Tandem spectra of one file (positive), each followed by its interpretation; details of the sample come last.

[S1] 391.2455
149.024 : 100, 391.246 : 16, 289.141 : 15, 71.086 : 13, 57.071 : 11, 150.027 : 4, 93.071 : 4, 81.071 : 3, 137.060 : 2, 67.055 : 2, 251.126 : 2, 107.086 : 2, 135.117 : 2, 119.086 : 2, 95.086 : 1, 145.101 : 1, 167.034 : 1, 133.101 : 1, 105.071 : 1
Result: Small ions: 71.086 C5H11+, 57.071 C4H9+. It comes off at 5.5 min.

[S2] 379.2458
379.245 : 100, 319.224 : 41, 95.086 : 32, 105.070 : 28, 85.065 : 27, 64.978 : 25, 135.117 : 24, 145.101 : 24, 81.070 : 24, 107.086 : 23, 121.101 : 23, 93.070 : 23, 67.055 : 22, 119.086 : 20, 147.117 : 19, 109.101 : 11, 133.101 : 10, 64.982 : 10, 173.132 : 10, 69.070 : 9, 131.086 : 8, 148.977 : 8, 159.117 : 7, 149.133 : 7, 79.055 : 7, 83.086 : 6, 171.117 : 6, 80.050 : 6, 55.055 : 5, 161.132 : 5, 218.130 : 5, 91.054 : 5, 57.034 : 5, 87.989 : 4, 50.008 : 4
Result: Small ions: 171.117 C13H15+, 161.132 C12H17+, 159.117 C12H15+, 149.133 C11H17+, 145.101 C11H13+, 131.086 C10H11+, 119.086 C9H11+, 109.101 C8H13+, 107.086 C8H11+, 105.070 C8H9+, 95.086 C7H11+, 93.070 C7H9+, 91.054 C7H7+, 85.065 C5H9O+, 83.086 C6H11+, 81.070 C6H9+, 80.050 C5H6N+, 79.055 C6H7+, 69.070 C5H9+, 67.055 C5H7+, 57.034 C3H5O+, 55.055 C4H7+. It comes off at 5.4 min.

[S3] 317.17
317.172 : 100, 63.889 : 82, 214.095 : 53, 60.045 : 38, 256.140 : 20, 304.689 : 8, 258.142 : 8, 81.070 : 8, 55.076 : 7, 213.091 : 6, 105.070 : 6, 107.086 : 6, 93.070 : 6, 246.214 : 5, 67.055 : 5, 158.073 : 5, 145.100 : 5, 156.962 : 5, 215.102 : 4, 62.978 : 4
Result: Small ions: 107.086 C8H11+, 105.070 C8H9+, 93.070 C7H9+, 81.070 C6H9+, 67.055 C5H7+, 60.045 C2H6NO+. It comes off at 5.4 min.

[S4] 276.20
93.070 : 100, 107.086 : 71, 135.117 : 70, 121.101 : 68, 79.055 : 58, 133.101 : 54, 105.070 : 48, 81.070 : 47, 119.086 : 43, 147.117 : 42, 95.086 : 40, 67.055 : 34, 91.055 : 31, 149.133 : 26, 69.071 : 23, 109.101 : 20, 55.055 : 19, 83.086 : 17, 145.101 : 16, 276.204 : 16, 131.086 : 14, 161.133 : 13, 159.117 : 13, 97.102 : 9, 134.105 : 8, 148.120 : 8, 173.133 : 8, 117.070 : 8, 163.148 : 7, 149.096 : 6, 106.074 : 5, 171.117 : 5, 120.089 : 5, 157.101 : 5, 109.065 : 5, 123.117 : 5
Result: Small ions: 97.102 C7H13+, 83.086 C6H11+, 69.071 C5H9+, 67.055 C5H7+, 55.055 C4H7+. It comes off at 5.4 min.

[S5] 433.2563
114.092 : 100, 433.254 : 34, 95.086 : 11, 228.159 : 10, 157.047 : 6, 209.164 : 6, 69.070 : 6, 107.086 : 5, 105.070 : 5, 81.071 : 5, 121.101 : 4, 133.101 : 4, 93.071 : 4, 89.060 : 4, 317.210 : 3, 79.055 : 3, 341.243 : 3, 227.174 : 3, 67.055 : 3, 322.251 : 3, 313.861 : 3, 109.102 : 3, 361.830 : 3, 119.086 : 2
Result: Small ions: 114.092 C6H12NO+, 107.086 C8H11+, 105.070 C8H9+, 95.086 C7H11+, 69.070 C5H9+. It comes off at 5.5 min.

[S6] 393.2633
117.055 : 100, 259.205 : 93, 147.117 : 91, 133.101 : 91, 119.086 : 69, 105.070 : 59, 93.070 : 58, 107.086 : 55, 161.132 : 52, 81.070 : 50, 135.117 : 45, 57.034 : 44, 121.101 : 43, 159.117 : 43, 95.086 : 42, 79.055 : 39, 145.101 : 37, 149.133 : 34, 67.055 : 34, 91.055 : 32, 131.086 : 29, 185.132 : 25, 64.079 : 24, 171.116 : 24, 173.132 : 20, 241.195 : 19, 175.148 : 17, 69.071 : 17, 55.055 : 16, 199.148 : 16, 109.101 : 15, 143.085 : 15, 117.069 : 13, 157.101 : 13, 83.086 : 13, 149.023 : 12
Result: Small ions: 173.132 C13H17+, 161.132 C12H17+, 159.117 C12H15+, 157.101 C12H13+, 149.133 C11H17+, 145.101 C11H13+, 143.085 C11H11+, 131.086 C10H11+, 119.086 C9H11+, 117.055 C5H9O3+, 109.101 C8H13+, 107.086 C8H11+, 105.070 C8H9+, 95.086 C7H11+, 93.070 C7H9+, 91.055 C7H7+, 83.086 C6H11+, 81.070 C6H9+, 79.055 C6H7+, 69.071 C5H9+, 67.055 C5H7+, 57.034 C3H5O+, 55.055 C4H7+. Possible markers: 91.055 (benzyl or tropylium). It comes off at 5.5 min.

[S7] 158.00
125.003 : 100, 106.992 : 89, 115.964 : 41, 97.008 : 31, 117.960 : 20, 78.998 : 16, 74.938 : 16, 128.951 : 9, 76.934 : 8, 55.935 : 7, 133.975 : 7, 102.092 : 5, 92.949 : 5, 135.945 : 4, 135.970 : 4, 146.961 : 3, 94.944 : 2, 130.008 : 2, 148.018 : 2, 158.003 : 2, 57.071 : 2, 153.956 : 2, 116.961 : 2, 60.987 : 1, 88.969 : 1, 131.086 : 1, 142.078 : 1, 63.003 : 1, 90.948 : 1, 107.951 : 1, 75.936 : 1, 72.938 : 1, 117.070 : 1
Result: Reads as inorganic or metal-containing ion. A better scan would help confirm this. (p = 0.78). It comes off at 5.4 min.

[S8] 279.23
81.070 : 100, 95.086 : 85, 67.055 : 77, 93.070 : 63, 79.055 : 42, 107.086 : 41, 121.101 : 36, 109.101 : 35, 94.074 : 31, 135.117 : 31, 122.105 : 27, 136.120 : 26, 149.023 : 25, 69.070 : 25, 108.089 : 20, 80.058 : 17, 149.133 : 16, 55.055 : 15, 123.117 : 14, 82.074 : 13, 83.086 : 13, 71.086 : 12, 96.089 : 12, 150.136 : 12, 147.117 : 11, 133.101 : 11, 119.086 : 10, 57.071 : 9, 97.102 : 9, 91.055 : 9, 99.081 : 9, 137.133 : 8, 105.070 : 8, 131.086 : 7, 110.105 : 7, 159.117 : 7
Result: Small ions: 149.133 C11H17+, 137.133 C10H17+, 123.117 C9H15+, 119.086 C9H11+, 99.081 C6H11O+, 97.102 C7H13+, 83.086 C6H11+, 79.055 C6H7+, 71.086 C5H11+, 69.070 C5H9+, 67.055 C5H7+, 57.071 C4H9+, 55.055 C4H7+. It comes off at 5.4 min.

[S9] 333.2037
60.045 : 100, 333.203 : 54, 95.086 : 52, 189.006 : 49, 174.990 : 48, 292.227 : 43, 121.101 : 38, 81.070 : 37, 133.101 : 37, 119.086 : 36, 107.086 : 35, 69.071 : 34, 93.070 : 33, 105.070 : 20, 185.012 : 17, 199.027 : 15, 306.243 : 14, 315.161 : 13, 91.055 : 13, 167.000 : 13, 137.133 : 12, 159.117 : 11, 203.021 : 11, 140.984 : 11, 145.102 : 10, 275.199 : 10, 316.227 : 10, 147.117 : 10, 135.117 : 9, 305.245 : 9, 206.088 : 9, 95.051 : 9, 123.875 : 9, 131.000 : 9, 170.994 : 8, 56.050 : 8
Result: Small ions: 137.133 C10H17+, 119.086 C9H11+, 107.086 C8H11+, 105.070 C8H9+, 95.086 C7H11+, 93.070 C7H9+, 91.055 C7H7+, 81.070 C6H9+, 69.071 C5H9+, 60.045 C2H6NO+. It comes off at 5.4 min.

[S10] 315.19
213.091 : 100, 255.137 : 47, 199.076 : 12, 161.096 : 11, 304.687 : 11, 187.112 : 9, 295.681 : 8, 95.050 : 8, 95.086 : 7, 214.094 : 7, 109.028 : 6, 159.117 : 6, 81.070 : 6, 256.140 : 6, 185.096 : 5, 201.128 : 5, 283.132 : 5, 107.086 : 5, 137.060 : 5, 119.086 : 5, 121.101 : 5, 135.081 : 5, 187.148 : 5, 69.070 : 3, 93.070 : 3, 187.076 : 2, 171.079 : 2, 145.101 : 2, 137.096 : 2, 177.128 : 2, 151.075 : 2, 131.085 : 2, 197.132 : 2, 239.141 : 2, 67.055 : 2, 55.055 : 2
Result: Small ions: 159.117 C12H15+, 109.028 C6H5O2+, 107.086 C8H11+, 95.086 C7H11+, 95.050 C6H7O+, 81.070 C6H9+. It comes off at 5.5 min.

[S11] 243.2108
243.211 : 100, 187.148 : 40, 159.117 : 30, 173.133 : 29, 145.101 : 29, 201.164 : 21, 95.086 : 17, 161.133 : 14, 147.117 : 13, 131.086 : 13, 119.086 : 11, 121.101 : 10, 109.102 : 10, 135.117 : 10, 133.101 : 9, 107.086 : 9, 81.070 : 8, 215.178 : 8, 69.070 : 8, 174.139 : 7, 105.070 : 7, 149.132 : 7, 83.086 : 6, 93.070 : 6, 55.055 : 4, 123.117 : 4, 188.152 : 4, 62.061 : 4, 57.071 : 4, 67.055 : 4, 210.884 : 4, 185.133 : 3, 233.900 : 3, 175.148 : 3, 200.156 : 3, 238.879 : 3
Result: Small ions: 173.133 C13H17+, 161.133 C12H17+, 159.117 C12H15+, 149.132 C11H17+, 145.101 C11H13+, 131.086 C10H11+, 123.117 C9H15+, 119.086 C9H11+, 109.102 C8H13+, 107.086 C8H11+, 105.070 C8H9+, 95.086 C7H11+, 93.070 C7H9+, 83.086 C6H11+, 81.070 C6H9+, 69.070 C5H9+, 67.055 C5H7+, 57.071 C4H9+, 55.055 C4H7+. It comes off at 5.4 min.

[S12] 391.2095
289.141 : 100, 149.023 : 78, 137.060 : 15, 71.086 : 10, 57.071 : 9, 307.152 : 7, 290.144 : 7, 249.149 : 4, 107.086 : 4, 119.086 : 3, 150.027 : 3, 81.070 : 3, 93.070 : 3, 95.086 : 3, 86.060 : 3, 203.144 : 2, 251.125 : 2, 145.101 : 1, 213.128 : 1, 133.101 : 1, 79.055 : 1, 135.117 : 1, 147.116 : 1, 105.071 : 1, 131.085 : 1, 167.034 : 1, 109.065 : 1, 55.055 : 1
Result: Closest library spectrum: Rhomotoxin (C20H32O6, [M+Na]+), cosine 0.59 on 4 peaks; too weak to name it. Small ions: 71.086 C5H11+, 57.071 C4H9+. It comes off at 5.4 min.

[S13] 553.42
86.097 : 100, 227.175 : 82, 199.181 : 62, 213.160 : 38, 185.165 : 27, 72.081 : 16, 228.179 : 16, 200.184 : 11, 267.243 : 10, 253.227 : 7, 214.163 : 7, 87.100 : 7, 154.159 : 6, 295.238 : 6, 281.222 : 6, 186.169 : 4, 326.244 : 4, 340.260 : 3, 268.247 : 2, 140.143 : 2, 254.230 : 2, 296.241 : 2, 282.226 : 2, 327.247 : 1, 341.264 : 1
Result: Small ions: 154.159 C10H20N+, 86.097 C5H12N+, 72.081 C4H10N+. Possible markers: 86.097 (leucine or isoleucine immonium). It comes off at 5.4 min.

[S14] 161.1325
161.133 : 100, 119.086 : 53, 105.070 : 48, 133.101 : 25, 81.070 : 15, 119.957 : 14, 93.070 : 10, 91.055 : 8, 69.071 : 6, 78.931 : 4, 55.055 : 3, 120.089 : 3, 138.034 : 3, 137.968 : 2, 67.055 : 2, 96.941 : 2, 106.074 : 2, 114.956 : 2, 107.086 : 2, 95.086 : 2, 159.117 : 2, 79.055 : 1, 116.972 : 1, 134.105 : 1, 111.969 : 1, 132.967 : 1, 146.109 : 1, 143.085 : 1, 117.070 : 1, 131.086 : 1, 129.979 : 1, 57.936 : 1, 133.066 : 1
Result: Small ions: 119.086 C9H11+, 105.070 C8H9+, 93.070 C7H9+, 91.055 C7H7+, 81.070 C6H9+, 69.071 C5H9+, 55.055 C4H7+. Possible markers: 91.055 (benzyl or tropylium). It comes off at 5.4 min.

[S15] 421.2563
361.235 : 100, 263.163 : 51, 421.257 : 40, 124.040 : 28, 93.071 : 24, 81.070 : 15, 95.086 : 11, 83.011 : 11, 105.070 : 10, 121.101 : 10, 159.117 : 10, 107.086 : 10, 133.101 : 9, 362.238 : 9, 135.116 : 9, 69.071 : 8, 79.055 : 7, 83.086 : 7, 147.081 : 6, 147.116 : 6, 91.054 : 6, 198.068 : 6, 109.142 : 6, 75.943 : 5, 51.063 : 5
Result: Small ions: 159.117 C12H15+, 124.040 C6H6NO2+, 107.086 C8H11+, 105.070 C8H9+, 95.086 C7H11+, 93.071 C7H9+, 91.054 C7H7+, 83.086 C6H11+, 81.070 C6H9+, 79.055 C6H7+, 69.071 C5H9+. It comes off at 5.5 min.

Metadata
Species: Euphorbiaceae
Acquired on: Q-Exactive Plus
Preparation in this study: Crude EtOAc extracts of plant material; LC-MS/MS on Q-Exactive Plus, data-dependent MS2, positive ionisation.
Extract: ethyl acetate
Method: Q-Exactive Plus, ddMS2, positive mode
Setting: New Caledonia
Material: plant crude extract
Data set: New Caledonian Euphorbiaceae part2
Repository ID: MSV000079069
